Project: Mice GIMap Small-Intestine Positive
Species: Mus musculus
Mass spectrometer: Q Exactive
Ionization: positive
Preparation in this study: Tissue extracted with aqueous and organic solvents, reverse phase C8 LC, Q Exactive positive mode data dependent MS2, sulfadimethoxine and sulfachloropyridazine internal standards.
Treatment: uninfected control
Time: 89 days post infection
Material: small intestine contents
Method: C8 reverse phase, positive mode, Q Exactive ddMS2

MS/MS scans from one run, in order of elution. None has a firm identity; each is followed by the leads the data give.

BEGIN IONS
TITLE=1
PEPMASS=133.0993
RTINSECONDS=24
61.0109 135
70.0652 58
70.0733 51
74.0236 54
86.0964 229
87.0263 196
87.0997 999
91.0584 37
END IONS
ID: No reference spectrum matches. No confident formula.

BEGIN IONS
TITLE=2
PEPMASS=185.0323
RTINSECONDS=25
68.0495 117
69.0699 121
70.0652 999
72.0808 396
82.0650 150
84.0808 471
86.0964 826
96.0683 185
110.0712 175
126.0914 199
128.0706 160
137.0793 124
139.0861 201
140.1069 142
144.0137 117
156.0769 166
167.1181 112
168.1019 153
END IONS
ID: Ion formula probably C5H10KN2O3+. A better scan would help confirm this.

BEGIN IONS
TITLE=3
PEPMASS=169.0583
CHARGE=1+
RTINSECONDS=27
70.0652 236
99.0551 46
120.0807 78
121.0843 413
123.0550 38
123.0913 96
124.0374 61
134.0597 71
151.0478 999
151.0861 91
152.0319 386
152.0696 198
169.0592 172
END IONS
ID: Likely formula C5H10N2O3 ([M+Na]+, ion C5H10N2NaO3+). A better scan would help confirm this. (p = 0.92).
Fragment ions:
70.0652 = C4H8N+
99.0551 = C4H7N2O+
124.0374 = C4H7NNaO2+
151.0478 = C5H8N2NaO2+
152.0319 = C5H7NNaO3+
169.0592 = C5H10N2NaO3+ precursor
Structure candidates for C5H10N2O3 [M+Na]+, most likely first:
Glutamine, NC(=O)CCC(N)C(=O)O 0.48
Isoglutamine, NC(=O)C(N)CCC(=O)O 0.04
other 0.48
